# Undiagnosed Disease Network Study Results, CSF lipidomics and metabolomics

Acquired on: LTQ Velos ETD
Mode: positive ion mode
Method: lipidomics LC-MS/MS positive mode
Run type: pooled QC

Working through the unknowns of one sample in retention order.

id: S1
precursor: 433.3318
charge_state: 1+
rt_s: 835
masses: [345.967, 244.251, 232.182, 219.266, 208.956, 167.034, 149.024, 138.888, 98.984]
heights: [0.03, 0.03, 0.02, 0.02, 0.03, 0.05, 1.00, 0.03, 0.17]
assignment: [null, null, null, null, null, "C8H7O4+", "C8H5O3+", null, null]
C27H45O4+; most likely C27H44O4 as [M+H]+. No structure assigned. Class: Benzene and substituted derivatives.
Chance of each structure for C27H44O4 [M+H]+: 2-O-decyl 1-O-nonyl benzene-1,2-dicarboxylate, CCCCCCCCCCOC(=O)c1ccccc1C(=O)OCCCCCCCCC, p=10%; other, p=90%

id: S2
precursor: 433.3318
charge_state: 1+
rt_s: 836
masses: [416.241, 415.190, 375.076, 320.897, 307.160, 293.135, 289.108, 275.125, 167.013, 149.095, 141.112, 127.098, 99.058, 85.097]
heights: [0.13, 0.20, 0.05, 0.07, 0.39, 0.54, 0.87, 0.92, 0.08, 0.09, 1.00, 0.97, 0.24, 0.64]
Ion formula probably C27H45O4+. A better scan would help confirm this. Some main peaks are unassigned, so the spectrum may be mixed.

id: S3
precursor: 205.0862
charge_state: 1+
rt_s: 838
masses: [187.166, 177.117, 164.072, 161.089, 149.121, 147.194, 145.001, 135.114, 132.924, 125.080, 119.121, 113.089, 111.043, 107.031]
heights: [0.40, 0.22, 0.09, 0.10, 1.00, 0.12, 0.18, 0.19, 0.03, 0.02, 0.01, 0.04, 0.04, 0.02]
Ion formula C12H13O3+; adduct and structure open. A better scan would help confirm this. Some main peaks are unassigned, so the spectrum may be mixed.

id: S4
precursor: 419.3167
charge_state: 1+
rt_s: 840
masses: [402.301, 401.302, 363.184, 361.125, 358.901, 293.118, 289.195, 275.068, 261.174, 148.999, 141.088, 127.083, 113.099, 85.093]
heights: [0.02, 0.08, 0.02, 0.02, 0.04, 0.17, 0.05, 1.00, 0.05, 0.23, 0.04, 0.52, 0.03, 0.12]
Ion formula probably C26H43O4+. A better scan would help confirm this. Some main peaks are unassigned, so the spectrum may be mixed.

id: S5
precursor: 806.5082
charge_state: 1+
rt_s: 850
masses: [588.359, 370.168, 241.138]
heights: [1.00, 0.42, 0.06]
assignment: [null, "C24H22N2O2+•", null]
C48H69N3NaO6+; most likely C48H69N3O6 as [M+Na]+. No structure assigned. Class: Benzene and substituted derivatives. A better scan would help confirm this.
Chance of each structure for C48H69N3O6 [M+Na]+: Irganox 3114, CC(C)(C)c1cc(Cn2c(=O)n(Cc3cc(C(C)(C)C)c(O)c(C(C)(C)C)c3)c(=O)n(Cc3cc(C(C)(C)C)c(O)c(C(C)(C)C)c3)c2=O)cc(C(C)(C)C)c1O, p=30%; other, p=70%

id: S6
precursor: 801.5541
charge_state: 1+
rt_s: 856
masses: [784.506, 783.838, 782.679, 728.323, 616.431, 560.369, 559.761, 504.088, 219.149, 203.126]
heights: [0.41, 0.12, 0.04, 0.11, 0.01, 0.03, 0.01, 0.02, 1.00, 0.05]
assignment: [null, null, null, null, null, null, null, null, "C13H19N2O+", null]
[M+NH4]+ of C48H69N3O6; best candidate, uncertain: Irganox 3114, CC(C)(C)c1cc(Cn2c(=O)n(Cc3cc(C(C)(C)C)c(O)c(C(C)(C)C)c3)c(=O)n(Cc3cc(C(C)(C)C)c(O)c(C(C)(C)C)c3)c2=O)cc(C(C)(C)C)c1O. Class: Benzene and substituted derivatives. A better scan would help confirm this.
Chance of each structure for C48H69N3O6 [M+NH4]+: Irganox 3114, CC(C)(C)c1cc(Cn2c(=O)n(Cc3cc(C(C)(C)C)c(O)c(C(C)(C)C)c3)c(=O)n(Cc3cc(C(C)(C)C)c(O)c(C(C)(C)C)c3)c2=O)cc(C(C)(C)C)c1O, p=62%; other, p=38%

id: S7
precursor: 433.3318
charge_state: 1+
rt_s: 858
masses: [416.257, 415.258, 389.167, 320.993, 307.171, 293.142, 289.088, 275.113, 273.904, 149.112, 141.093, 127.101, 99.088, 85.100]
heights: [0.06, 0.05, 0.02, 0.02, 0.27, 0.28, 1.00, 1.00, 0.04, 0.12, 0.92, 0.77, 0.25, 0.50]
Ion formula probably C27H45O4+. A better scan would help confirm this. Some main peaks are unassigned, so the spectrum may be mixed.

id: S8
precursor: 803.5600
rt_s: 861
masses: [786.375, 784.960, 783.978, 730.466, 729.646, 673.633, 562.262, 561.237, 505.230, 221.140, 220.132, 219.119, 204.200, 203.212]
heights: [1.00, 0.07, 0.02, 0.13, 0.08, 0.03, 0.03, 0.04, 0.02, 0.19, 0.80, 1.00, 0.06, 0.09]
Ion formula probably C48H73N4O6+. What was isolated is the M+2 isotope of that ion.

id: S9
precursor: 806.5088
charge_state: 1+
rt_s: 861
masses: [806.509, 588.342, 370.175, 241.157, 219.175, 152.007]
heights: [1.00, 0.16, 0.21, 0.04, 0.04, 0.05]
assignment: ["C48H69N3NaO6+ precursor", null, "C18H25N3NaO4+", "C15H22NaO+", "C15H23O+", "C3H3N3NaO3+"]
Tentatively CC(C)Cc1cc(Cn2c(=O)n(Cc3cc(CC(C)C)c(O)c(C(C)(C)C)c3)c(=O)n(Cc3cc(CC(C)C)c(O)c(C(C)(C)C)c3)c2=O)cc(C(C)(C)C)c1O or a related isomer (C48H69N3O6, [M+Na]+). Class: Benzene and substituted derivatives.
Chance of each structure for C48H69N3O6 [M+Na]+: Irganox 3114, CC(C)(C)c1cc(Cn2c(=O)n(Cc3cc(C(C)(C)C)c(O)c(C(C)(C)C)c3)c(=O)n(Cc3cc(C(C)(C)C)c(O)c(C(C)(C)C)c3)c2=O)cc(C(C)(C)C)c1O, p=30%; CC(C)Cc1cc(Cn2c(=O)n(Cc3cc(CC(C)C)c(O)c(C(C)(C)C)c3)c(=O)n(Cc3cc(CC(C)C)c(O)c(C(C)(C)C)c3)c2=O)cc(C(C)(C)C)c1O, p=3%; other, p=67%

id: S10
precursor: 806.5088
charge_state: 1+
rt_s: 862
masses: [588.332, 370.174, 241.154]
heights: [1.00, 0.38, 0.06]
assignment: [null, "C18H25N3NaO4+", null]
C48H69N3NaO6+; most likely C48H69N3O6 as [M+Na]+. No structure assigned. Class: Benzene and substituted derivatives. A better scan would help confirm this.
Chance of each structure for C48H69N3O6 [M+Na]+: Irganox 3114, CC(C)(C)c1cc(Cn2c(=O)n(Cc3cc(C(C)(C)C)c(O)c(C(C)(C)C)c3)c(=O)n(Cc3cc(C(C)(C)C)c(O)c(C(C)(C)C)c3)c2=O)cc(C(C)(C)C)c1O, p=30%; other, p=70%

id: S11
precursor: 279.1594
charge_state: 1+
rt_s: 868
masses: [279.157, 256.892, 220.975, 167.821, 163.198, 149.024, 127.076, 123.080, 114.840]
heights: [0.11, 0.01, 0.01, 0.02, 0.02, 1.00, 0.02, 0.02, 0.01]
assignment: ["C16H23O4+ precursor", null, null, null, null, "C8H5O3+ (C8H18O lost)", null, null, null]
Tentatively Dibutyl phthalate, CCCCOC(=O)c1ccccc1C(=O)OCCCC or a related isomer (C16H22O4, [M+H]+). Class: Benzene and substituted derivatives.
Chance of each structure for C16H22O4 [M+H]+: Dibutyl phthalate, CCCCOC(=O)c1ccccc1C(=O)OCCCC, p=52%; Diisobutyl phthalate, CC(C)COC(=O)c1ccccc1C(=O)OCC(C)C, p=7%; Octyl hydrogen phthalate, CCCCCCCCOC(=O)c1ccccc1C(=O)O, p=4%; other, p=37%

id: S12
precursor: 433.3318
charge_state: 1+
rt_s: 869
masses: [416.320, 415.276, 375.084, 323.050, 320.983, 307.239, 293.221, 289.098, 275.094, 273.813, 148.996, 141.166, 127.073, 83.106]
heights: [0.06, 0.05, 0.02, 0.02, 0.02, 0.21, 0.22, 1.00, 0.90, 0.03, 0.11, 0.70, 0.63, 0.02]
Ion formula probably C27H45O4+. A better scan would help confirm this. Some main peaks are unassigned, so the spectrum may be mixed.

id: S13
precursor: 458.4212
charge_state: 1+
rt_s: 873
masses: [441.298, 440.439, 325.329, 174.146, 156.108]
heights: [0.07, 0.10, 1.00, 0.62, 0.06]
Ion formula C27H56NO4+; adduct and structure open. A better scan would help confirm this.

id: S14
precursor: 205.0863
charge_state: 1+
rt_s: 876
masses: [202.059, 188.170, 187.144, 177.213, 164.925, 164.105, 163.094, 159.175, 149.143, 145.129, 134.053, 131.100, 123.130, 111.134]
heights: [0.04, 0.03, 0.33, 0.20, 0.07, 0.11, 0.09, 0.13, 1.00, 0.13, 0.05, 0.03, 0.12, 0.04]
Ion formula probably C12H13O3+. A better scan would help confirm this. Some main peaks are unassigned, so the spectrum may be mixed.

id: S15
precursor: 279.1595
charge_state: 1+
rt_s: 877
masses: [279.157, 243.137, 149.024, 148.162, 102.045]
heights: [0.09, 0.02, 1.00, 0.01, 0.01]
assignment: ["C16H23O4+ precursor", null, "C8H5O3+ (C8H18O lost)", null, null]
C16H23O4+; most likely C16H22O4 as [M+H]+. No structure assigned. Class: Benzene and substituted derivatives.
Chance of each structure for C16H22O4 [M+H]+: Dibutyl phthalate, CCCCOC(=O)c1ccccc1C(=O)OCCCC, p=30%; Diisobutyl phthalate, CC(C)COC(=O)c1ccccc1C(=O)OCC(C)C, p=7%; Octyl hydrogen phthalate, CCCCCCCCOC(=O)c1ccccc1C(=O)O, p=7%; other, p=56%

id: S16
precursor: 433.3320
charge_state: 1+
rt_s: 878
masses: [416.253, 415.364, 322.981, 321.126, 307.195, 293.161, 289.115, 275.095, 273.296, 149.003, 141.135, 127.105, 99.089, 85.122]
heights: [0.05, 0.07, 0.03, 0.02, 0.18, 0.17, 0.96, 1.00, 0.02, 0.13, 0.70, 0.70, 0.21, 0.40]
Ion formula probably C27H45O4+. A better scan would help confirm this. Some main peaks are unassigned, so the spectrum may be mixed.

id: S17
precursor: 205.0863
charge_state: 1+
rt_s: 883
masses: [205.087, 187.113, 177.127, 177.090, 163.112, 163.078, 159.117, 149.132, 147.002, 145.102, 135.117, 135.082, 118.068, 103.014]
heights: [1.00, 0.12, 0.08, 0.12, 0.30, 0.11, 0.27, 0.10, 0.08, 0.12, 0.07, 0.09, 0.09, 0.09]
Ion formula probably C12H13O3+. A better scan would help confirm this.

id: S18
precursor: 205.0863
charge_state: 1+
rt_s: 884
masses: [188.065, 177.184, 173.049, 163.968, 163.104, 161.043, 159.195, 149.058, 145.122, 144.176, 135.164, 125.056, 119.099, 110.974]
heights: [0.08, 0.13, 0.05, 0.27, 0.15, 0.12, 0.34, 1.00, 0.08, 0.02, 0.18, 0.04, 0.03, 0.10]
Ion formula probably C12H13O3+. A better scan would help confirm this. Some main peaks are unassigned, so the spectrum may be mixed.

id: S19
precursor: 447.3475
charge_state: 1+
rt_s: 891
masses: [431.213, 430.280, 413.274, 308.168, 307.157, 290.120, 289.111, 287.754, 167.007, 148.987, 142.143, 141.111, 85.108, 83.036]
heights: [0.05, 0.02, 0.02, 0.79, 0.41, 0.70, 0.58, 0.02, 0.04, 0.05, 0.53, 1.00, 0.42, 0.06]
Ion formula probably C28H47O4+. A better scan would help confirm this. Some main peaks are unassigned, so the spectrum may be mixed.

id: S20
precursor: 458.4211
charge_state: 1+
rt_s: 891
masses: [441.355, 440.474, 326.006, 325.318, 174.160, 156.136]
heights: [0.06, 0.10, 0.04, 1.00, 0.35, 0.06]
Ion formula probably C27H56NO4+. A better scan would help confirm this.

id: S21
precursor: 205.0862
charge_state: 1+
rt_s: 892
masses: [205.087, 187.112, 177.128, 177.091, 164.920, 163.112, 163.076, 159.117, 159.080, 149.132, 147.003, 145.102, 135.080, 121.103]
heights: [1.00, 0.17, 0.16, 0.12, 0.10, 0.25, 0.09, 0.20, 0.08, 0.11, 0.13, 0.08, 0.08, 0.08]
Ion formula probably C12H13O3+. A better scan would help confirm this.

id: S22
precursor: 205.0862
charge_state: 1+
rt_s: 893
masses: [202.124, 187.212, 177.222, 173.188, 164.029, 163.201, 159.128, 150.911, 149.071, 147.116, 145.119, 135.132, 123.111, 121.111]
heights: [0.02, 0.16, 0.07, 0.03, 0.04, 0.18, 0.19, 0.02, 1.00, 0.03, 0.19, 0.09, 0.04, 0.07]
Ion formula probably C12H13O3+. A better scan would help confirm this. Some main peaks are unassigned, so the spectrum may be mixed.

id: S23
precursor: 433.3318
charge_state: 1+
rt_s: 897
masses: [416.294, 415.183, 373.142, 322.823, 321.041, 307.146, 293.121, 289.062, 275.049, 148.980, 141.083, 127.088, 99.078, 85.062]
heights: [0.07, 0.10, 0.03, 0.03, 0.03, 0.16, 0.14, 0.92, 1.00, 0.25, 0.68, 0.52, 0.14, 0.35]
Ion formula probably C27H45O4+. A better scan would help confirm this. Some main peaks are unassigned, so the spectrum may be mixed.

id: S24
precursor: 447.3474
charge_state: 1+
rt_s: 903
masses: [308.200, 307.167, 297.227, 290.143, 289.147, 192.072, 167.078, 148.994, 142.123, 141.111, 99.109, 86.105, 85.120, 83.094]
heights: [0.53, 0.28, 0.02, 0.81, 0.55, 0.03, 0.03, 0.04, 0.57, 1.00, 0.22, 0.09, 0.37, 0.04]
Ion formula probably C28H47O4+. A better scan would help confirm this. Some main peaks are unassigned, so the spectrum may be mixed.

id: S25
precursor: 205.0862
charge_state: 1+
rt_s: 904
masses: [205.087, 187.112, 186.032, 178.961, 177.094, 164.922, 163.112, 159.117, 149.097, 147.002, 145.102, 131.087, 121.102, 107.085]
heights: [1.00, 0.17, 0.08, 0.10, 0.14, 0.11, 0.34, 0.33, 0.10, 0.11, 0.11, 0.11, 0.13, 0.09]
Ion formula probably C12H13O3+. A better scan would help confirm this.

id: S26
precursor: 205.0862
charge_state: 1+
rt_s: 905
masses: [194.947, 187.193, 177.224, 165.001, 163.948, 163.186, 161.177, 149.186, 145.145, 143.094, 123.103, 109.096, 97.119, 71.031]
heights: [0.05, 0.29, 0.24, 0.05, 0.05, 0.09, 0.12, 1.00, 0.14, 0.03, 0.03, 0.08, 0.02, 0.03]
Ion formula probably C12H13O3+. A better scan would help confirm this. Some main peaks are unassigned, so the spectrum may be mixed.

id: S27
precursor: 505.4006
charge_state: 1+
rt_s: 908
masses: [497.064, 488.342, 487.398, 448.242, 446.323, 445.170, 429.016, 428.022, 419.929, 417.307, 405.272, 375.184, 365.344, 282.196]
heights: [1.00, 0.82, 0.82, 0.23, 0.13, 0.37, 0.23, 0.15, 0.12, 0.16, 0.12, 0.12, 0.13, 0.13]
Ion formula probably C30H53N2O4+. A better scan would help confirm this. Some main peaks are unassigned, so the spectrum may be mixed.

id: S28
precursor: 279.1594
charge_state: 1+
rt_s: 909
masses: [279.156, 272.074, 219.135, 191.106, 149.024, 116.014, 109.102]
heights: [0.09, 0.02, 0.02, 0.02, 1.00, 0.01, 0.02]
assignment: ["C16H23O4+ precursor", null, null, null, "C8H5O3+ (C8H18O lost)", null, null]
Tentatively Dibutyl phthalate, CCCCOC(=O)c1ccccc1C(=O)OCCCC or a related isomer (C16H22O4, [M+H]+). Class: Benzene and substituted derivatives.
Chance of each structure for C16H22O4 [M+H]+: Dibutyl phthalate, CCCCOC(=O)c1ccccc1C(=O)OCCCC, p=52%; Diisobutyl phthalate, CC(C)COC(=O)c1ccccc1C(=O)OCC(C)C, p=7%; MEHP, CCCCC(CC)COC(=O)c1ccccc1C(=O)O, p=5%; other, p=36%

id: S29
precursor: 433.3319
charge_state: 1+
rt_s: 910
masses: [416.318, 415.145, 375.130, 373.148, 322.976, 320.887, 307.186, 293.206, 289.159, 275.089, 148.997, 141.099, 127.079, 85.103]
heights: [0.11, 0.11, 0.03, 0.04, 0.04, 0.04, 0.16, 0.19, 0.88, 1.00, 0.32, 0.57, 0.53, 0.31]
Ion formula probably C27H45O4+. A better scan would help confirm this. Some main peaks are unassigned, so the spectrum may be mixed.
